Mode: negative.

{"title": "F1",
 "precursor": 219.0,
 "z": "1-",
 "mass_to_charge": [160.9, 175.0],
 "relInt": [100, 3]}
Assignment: Ion formula probably C8H5Cl2O3-. A better scan would help confirm this. Eluted at 3363 s. CE 35.

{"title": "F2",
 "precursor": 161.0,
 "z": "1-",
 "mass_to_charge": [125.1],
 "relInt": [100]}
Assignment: The ion is C6H3Cl2O-. A better scan would help confirm this. Eluted at 3354 s. CE 35.

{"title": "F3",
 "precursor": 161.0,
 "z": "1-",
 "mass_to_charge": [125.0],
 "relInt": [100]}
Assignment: The ion is C6H3Cl2O-. A better scan would help confirm this. Eluted at 3360 s. CE 35.

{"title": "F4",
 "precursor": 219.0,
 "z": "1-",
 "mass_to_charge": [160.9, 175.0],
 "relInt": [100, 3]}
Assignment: The ion is C8H5Cl2O3-. A better scan would help confirm this. Eluted at 3359 s. CE 35.

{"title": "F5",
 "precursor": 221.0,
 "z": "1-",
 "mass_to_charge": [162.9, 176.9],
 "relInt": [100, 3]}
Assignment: Ion formula probably C8H5Cl2O3-. What was isolated is the M+2 isotope of that ion. Eluted at 3355 s. CE 35.

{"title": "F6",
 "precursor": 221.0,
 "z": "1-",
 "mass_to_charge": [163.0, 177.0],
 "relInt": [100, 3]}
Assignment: The ion is C8H5Cl2O3-. What was isolated is the M+2 isotope of that ion. Eluted at 3358 s. CE 35.

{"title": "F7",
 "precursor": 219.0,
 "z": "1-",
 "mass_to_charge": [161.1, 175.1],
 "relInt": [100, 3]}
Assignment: Ion formula probably C8H5Cl2O3-. A better scan would help confirm this. Eluted at 3355 s. CE 35.

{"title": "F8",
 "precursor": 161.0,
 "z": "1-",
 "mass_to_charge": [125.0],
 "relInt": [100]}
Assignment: The ion is C6H3Cl2O-. A better scan would help confirm this. Eluted at 3362 s. CE 35.

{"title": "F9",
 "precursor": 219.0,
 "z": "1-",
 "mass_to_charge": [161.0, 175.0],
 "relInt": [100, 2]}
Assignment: The ion is C8H5Cl2O3-. A better scan would help confirm this. Eluted at 3357 s. CE 35.

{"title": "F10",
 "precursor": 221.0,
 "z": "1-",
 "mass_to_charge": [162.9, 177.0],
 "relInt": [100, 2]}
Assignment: The ion is C8H5Cl2O3-. What was isolated is the M+2 isotope of that ion. Eluted at 3353 s. CE 35.

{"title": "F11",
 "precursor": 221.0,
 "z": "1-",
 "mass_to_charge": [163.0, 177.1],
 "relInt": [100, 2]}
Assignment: The ion is C8H5Cl2O3-. What was isolated is the M+2 isotope of that ion. Eluted at 3364 s. CE 35.

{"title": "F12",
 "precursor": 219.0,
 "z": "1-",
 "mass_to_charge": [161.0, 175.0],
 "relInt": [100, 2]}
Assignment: Ion formula probably C8H5Cl2O3-. A better scan would help confirm this. Eluted at 3353 s. CE 35.

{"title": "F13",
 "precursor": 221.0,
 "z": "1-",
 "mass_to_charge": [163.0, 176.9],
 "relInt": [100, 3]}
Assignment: Ion formula probably C8H5Cl2O3-. What was isolated is the M+2 isotope of that ion. Eluted at 3362 s. CE 35.

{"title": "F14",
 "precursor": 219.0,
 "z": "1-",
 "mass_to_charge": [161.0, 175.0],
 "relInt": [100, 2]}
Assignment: Ion formula probably C8H5Cl2O3-. Eluted at 3361 s. CE 35.

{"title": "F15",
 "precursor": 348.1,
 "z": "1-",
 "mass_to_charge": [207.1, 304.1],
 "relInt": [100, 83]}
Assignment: [M-H]- of C16H19N3O4S; a weak lead is Ampicillin, CC1(C)SC2C(NC(=O)C(N)c3ccccc3)C(=O)N2C1C(=O)O or something close to it. Eluted at 3356 s. CE 35.
Ranked candidates for C16H19N3O4S [M-H]-: Ampicillin, CC1(C)SC2C(NC(=O)C(N)c3ccccc3)C(=O)N2C1C(=O)O (60%); CC1(C)SC2CN(NC(=O)Cc3ccccc3)C(=O)N2C1C(=O)O (7%); Penicillin T, CC1(C)SC2C(NC(=O)Cc3ccc(N)cc3)C(=O)N2C1C(=O)O (7%); cephradine, CC1=C(C(=O)O)N2C(=O)C(NC(=O)C(N)C3=CCC=CC3)C2SC1 (5%); other (21%)

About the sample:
Listed for the study as a whole: Jatropha curcas, blank sample
Acquired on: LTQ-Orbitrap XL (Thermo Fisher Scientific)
Sample metadata: organism: Jatropha curcas; tissue: fruit; isolate: KDRI2022_SE15_JC0001
Title: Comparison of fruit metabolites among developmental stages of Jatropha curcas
